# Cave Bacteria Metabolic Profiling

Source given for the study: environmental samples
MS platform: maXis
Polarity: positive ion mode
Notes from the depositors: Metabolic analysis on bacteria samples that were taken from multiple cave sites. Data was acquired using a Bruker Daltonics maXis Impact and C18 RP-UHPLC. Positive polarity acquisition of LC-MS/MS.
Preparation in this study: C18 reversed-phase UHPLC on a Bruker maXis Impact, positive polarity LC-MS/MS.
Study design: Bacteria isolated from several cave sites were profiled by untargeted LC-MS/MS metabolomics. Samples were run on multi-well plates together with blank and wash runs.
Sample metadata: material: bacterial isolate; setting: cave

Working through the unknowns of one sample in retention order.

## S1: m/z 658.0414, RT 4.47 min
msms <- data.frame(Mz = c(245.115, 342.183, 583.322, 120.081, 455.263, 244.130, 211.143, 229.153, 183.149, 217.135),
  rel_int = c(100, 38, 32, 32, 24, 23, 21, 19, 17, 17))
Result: No confident match or formula.

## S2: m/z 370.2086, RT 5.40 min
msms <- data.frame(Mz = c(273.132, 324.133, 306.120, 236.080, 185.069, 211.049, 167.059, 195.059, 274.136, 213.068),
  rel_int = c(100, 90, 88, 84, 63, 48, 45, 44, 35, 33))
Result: No confident match or formula.

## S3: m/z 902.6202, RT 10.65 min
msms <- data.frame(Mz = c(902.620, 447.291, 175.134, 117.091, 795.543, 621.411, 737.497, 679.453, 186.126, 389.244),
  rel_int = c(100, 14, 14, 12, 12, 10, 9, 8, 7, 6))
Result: No confident match or formula.

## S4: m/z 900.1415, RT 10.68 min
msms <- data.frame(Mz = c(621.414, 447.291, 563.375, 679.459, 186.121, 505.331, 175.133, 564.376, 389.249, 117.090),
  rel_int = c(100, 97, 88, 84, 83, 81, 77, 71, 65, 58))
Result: Not annotated.

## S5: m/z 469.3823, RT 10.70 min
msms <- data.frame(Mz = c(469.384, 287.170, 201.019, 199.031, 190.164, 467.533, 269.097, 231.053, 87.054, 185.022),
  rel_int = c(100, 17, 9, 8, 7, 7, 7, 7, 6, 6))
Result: Low-mass fragments fit 87.054 C3H7N2O+.
